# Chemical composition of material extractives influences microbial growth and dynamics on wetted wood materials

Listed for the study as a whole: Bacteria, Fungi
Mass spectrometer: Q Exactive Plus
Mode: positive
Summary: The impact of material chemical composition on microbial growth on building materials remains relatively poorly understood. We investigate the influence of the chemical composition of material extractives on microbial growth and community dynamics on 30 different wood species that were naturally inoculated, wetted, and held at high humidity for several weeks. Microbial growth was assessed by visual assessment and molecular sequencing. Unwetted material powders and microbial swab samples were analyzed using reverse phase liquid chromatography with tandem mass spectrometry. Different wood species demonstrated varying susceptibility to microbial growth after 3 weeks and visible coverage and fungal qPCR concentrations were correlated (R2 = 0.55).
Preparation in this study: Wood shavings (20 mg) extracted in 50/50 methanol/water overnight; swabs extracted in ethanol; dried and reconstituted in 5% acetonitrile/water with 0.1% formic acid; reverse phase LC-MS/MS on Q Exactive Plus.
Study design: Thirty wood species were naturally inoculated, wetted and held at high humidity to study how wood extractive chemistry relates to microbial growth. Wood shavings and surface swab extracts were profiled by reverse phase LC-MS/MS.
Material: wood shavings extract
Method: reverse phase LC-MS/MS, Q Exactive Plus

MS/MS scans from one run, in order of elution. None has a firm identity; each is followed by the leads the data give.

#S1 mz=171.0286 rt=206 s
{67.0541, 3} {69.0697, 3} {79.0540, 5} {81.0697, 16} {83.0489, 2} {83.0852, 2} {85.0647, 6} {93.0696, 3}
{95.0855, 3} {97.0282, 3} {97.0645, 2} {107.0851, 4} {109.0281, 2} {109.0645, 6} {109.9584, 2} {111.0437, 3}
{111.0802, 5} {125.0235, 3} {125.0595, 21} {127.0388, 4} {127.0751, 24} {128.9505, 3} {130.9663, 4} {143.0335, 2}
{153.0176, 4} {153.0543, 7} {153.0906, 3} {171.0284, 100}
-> Composition C7H7O5+; not identified further.

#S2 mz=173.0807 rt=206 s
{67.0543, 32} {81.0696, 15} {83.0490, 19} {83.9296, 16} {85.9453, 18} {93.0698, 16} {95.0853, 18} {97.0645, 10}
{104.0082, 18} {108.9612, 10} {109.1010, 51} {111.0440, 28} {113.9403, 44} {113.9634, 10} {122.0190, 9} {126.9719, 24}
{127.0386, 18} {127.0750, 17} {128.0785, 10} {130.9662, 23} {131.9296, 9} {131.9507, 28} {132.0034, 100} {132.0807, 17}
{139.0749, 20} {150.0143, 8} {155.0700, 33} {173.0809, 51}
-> Best ion formula, uncertain: C8H13O4+. A better scan would help confirm this.

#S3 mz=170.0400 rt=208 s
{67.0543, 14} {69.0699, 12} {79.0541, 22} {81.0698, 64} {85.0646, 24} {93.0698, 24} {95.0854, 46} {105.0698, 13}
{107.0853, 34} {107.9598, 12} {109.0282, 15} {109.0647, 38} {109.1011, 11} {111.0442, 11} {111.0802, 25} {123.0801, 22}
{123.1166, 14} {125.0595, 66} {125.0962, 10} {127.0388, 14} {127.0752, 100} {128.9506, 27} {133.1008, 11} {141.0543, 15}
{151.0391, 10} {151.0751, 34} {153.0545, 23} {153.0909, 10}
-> Small ions: 125.0595 C7H9O2+, 111.0442 C6H7O2+, 109.0647 C7H9O+, 109.0282 C6H5O2+, 105.0698 C8H9+, 93.0698 C7H9+, 79.0541 C6H7+, 67.0543 C5H7+. Formula: undetermined. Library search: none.

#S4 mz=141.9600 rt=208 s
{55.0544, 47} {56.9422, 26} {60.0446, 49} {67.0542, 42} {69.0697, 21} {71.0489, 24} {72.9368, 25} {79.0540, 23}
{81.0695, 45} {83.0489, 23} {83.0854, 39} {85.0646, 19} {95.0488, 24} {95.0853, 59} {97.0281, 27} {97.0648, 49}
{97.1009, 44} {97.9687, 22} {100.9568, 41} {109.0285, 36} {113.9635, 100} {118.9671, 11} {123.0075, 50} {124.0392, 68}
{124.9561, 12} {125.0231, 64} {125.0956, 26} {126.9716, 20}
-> Formula: undetermined. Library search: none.

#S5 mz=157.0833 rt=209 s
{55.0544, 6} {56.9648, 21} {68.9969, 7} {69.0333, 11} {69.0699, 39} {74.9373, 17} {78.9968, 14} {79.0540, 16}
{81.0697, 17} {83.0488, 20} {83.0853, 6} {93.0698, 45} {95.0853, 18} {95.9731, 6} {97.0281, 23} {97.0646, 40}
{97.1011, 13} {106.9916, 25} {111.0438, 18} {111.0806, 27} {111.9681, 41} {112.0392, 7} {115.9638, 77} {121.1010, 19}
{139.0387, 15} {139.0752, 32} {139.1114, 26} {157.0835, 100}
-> Composition C6H14NaO3+; not identified further. Another ion of the same compound would help confirm this. Some main peaks are unassigned, so the spectrum may be mixed.

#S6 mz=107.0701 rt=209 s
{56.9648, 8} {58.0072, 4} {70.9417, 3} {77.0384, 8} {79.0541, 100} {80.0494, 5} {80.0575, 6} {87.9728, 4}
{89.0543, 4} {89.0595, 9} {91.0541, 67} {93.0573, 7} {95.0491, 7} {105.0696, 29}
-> Composition C4H11O3+; not identified further. A better scan would help confirm this. Some main peaks are unassigned, so the spectrum may be mixed.

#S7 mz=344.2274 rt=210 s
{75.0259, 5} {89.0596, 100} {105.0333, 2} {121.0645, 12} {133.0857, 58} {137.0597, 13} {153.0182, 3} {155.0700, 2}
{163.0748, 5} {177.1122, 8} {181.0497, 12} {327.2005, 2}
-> [M+NH4]+ of C14H30O8; best candidate, uncertain: heptaethylene glycol, OCCOCCOCCOCCOCCOCCOCCO. Class: Organooxygen compounds. Estimated probability 0.69.
Fragment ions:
177.1122 C8H17O4+ (loss of C6H17NO4)
163.0748 C10H11O2+ (loss of C4H23NO6)
137.0597 C8H9O2+
133.0857 C6H13O3+
121.0645 C8H9O+
89.0596 C4H9O2+
Ranked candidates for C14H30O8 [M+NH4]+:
heptaethylene glycol, OCCOCCOCCOCCOCCOCCOCCO 0.69
none of these 0.31

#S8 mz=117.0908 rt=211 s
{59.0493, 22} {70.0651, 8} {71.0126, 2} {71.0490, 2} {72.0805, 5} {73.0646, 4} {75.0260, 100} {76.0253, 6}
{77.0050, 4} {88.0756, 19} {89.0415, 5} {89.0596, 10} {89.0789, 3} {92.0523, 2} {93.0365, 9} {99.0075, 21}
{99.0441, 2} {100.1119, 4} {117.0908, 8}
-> Composition C6H13O2+; not identified further. A better scan would help confirm this. Some main peaks are unassigned, so the spectrum may be mixed.

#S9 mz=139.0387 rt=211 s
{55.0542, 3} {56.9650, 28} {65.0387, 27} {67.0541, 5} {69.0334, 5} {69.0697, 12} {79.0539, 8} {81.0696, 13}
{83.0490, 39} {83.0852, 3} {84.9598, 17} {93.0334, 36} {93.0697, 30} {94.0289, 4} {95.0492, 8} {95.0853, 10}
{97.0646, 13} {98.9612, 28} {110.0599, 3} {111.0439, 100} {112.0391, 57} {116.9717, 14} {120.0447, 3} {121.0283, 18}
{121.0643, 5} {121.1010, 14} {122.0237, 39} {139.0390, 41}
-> Composition C7H7O3+; not identified further. May be an in-source fragment.

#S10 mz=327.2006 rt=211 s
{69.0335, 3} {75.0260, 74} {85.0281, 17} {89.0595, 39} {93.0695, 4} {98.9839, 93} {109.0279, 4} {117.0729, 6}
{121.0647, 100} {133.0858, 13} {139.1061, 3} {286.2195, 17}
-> Likely heptaethylene glycol, OCCOCCOCCOCCOCCOCCOCCO (C14H30O8, [M+H]+).

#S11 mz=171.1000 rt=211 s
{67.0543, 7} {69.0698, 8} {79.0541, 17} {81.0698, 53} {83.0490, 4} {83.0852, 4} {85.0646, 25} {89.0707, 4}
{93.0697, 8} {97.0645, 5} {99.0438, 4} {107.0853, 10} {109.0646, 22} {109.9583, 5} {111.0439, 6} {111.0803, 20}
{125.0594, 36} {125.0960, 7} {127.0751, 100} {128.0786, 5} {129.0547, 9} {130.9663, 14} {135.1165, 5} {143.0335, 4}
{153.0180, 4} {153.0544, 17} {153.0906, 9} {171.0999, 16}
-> Small ions: 129.0547 C6H9O3+, 127.0751 C7H11O2+, 125.0960 C8H13O+, 125.0594 C7H9O2+, 111.0803 C7H11O+, 111.0439 C6H7O2+, 109.0646 C7H9O+, 107.0853 C8H11+, 93.0697 C7H9+, 85.0646 C5H9O+, 81.0698 C6H9+, 79.0541 C6H7+, 69.0698 C5H9+, 67.0543 C5H7+. Formula: undetermined. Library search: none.

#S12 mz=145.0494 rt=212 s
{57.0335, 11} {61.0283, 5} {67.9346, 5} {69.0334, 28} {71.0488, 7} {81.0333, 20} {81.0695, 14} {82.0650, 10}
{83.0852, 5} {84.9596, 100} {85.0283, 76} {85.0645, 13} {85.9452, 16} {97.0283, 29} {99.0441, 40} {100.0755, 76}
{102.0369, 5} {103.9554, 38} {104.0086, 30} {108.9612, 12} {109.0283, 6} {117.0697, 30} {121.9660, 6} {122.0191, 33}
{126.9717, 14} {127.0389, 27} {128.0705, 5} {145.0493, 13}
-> Best ion formula, uncertain: C6H9O4+. Some main peaks are unassigned, so the spectrum may be mixed.

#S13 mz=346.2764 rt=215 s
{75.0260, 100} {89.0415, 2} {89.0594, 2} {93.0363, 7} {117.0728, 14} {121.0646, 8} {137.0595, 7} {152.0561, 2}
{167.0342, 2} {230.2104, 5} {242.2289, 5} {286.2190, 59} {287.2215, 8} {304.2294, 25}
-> Neutral losses: C3H6 to 304.2294. Small ions: 121.0646 C8H9O+. Formula: undetermined. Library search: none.

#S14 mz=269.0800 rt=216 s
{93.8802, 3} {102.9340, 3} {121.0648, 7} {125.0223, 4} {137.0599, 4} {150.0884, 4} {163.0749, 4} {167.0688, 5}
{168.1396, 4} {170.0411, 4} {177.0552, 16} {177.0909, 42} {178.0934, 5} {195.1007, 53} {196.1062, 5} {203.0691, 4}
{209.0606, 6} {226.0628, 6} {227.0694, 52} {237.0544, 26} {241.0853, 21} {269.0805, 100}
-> Composition C16H13O4+; not identified further. Estimated probability 1.00.
Fragment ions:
269.0805 C16H13O4+ (precursor)
241.0853 C15H13O3+ (loss of CO)
237.0544 C15H9O3+ (loss of CH4O)
227.0694 C14H11O3+ (loss of C2H2O)
226.0628 C14H10O3+•
203.0691 C12H11O3+ (loss of C4H2O)
177.0552 C10H9O3+ (loss of C6H4O)
137.0599 C8H9O2+ (loss of C8H4O2)
125.0223 C6H5O3+ (loss of C10H8O)
121.0648 C8H9O+ (loss of C8H4O3)

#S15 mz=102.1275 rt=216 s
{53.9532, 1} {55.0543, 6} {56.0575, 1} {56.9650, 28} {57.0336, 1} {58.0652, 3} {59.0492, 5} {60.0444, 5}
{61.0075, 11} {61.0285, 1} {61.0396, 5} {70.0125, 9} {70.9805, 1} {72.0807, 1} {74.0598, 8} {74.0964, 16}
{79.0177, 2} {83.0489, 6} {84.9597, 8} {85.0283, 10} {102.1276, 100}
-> Composition C6H16N+; not identified further.

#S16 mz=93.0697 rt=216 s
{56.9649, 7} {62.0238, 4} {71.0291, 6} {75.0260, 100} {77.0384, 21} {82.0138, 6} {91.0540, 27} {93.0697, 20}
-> Composition C7H9+; not identified further. Some main peaks are unassigned, so the spectrum may be mixed.

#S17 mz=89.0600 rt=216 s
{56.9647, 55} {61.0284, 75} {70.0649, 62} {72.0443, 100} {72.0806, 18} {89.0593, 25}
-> Neutral losses: C2H4 to 61.0284. Small ions: 61.0284 C2H5O2+. Formula: undetermined. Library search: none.

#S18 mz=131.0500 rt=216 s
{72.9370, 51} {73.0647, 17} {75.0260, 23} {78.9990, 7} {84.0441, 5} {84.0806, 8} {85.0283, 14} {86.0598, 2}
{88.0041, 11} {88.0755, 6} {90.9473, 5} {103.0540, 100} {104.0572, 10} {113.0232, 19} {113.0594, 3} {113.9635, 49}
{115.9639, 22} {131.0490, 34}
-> Neutral losses: CO to 103.0540. Small ions: 103.0540 C8H7+, 84.0806 C5H10N+. Formula: undetermined. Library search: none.

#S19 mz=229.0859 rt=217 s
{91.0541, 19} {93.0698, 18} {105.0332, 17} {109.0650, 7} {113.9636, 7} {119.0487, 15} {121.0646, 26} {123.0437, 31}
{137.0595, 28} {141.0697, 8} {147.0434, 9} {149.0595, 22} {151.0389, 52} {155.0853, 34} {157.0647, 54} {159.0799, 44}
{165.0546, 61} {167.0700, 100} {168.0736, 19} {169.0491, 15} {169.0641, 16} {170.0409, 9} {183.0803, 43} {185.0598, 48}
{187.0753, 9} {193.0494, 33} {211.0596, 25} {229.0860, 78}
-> Composition C14H13O3+; not identified further. Estimated probability 1.00.
Fragment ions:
229.0860 C14H13O3+ (precursor)
187.0753 C12H11O2+ (loss of C2H2O)
185.0598 C12H9O2+ (loss of C2H4O)
183.0803 C13H11O+ (loss of CH2O2)
169.0641 C12H9O+ (loss of C2H4O2)
165.0546 C9H9O3+ (loss of C5H4)
159.0799 C11H11O+ (loss of C3H2O2)
157.0647 C11H9O+ (loss of C3H4O2)
155.0853 C12H11+ (loss of C2H2O3)
151.0389 C8H7O3+ (loss of C6H6)
149.0595 C9H9O2+ (loss of C5H4O)
147.0434 C9H7O2+ (loss of C5H6O)
141.0697 C11H9+ (loss of C3H4O3)
137.0595 C8H9O2+ (loss of C6H4O)
123.0437 C7H7O2+ (loss of C7H6O)
121.0646 C8H9O+ (loss of C6H4O2)
119.0487 C8H7O+ (loss of C6H6O2)
109.0650 C7H9O+ (loss of C7H4O2)
105.0332 C7H5O+ (loss of C7H8O2)
93.0698 C7H9+ (loss of C7H4O3)
91.0541 C7H7+ (loss of C7H6O3)
